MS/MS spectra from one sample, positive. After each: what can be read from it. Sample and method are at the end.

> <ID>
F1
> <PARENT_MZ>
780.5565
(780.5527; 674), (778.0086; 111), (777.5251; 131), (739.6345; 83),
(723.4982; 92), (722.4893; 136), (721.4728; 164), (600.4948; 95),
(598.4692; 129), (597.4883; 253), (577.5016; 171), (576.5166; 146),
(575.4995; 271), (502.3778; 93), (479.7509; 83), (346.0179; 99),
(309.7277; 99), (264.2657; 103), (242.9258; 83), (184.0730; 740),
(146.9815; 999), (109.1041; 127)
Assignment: Tentative composition C44H79NO8P+. Elutes at 3445 s.

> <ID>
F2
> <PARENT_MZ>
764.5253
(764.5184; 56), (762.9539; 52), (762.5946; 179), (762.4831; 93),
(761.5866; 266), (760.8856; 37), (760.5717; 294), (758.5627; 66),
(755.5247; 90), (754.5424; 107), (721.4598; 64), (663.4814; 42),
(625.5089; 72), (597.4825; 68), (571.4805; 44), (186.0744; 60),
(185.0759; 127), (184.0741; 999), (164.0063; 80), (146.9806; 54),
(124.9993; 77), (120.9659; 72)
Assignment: Tentative composition C43H75NO8P+. Class: Glycerophospholipids. Elutes at 3023 s.

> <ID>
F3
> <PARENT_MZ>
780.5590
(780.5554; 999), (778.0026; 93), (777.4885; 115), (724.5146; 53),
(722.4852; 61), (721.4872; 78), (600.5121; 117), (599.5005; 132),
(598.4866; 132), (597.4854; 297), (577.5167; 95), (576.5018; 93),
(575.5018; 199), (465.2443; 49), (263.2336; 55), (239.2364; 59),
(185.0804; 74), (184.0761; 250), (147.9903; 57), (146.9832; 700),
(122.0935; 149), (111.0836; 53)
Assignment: Losses from the precursor: C3H9N to 721.4872. C44H79NO8P+; most likely C44H78NO8P as [M+H]+. No structure assigned. Class: Glycerophospholipids. Elutes at 3107 s.

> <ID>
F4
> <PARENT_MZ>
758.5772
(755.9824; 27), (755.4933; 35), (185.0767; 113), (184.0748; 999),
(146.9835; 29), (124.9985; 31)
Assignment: Tentatively the lipid PC 34:2 (C42H80NO8P, [M+H]+). Elutes at 3135 s.

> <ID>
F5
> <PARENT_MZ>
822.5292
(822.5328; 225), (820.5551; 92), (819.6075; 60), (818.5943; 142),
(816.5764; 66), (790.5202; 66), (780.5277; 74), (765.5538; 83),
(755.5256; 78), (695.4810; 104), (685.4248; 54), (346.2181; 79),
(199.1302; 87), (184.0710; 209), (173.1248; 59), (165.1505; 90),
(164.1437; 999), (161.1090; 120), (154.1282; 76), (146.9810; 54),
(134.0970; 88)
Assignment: Tentative composition C45H77NO10P+. Elutes at 3072 s.

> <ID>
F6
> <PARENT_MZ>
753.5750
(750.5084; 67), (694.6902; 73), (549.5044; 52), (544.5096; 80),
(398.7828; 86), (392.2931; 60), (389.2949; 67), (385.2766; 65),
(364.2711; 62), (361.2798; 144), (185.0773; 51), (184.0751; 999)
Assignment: Tentatively the lipid PS O-33:0 (C39H78NO9P, [M+NH4]+). Elutes at 3382 s.

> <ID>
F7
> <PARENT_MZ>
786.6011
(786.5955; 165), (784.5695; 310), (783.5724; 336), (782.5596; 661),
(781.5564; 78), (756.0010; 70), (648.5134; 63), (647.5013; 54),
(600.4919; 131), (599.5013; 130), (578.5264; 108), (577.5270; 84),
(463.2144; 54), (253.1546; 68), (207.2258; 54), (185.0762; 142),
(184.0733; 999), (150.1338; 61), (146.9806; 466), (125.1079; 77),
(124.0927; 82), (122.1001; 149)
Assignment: Tentative composition C44H85NO8P+. Elutes at 3020 s.

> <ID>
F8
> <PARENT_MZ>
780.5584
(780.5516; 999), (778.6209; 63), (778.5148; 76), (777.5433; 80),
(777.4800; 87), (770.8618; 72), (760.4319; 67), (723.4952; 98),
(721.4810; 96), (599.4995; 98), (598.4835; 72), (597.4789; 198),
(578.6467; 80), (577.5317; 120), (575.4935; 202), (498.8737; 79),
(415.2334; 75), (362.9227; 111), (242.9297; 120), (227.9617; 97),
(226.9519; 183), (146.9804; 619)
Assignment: Losses from the precursor: C3H9N to 721.4810. Tentative composition C42H80NNaO8P+. A better scan would help confirm this. Elutes at 3268 s.

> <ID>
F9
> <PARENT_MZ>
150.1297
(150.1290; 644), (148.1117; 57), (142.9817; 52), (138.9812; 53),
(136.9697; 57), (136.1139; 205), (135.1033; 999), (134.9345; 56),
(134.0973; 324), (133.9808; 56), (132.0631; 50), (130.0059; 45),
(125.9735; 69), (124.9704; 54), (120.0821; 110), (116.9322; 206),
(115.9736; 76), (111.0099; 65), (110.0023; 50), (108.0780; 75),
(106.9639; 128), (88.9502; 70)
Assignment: Tentative composition C10H16N+. Elutes at 3287 s.

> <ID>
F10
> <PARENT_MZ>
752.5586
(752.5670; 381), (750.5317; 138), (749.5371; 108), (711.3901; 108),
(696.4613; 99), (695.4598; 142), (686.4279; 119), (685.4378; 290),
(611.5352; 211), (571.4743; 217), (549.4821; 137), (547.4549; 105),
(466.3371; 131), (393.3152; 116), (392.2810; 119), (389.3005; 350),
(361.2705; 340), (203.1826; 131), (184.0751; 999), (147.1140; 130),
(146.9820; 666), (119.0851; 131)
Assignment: Losses from the precursor: C2H8NO4P to 611.5352, C8H13NO5 to 549.4821. Tentative composition C43H79NO7P+. Class: Glycerophospholipids. Elutes at 3071 s.

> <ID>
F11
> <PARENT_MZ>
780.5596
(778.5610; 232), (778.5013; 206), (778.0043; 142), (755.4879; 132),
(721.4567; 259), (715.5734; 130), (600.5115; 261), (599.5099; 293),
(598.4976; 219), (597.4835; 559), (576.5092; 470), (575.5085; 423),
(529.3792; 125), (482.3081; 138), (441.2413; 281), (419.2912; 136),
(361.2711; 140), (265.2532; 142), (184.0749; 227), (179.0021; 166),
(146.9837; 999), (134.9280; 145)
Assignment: Tentatively the lipid PC 36:5 (C44H78NO8P, [M+H]+). Elutes at 3203 s.

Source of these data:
Sample origin: Homo sapiens
Acquired on: maXis
Study design: Metabolomics of human cystic fibrosis lung tissue samples analysed by mass spectrometry.
Run details: method: maXis instrument; clinical group: cystic fibrosis; material: lung tissue
Title: CysticFibrosis LungTissue
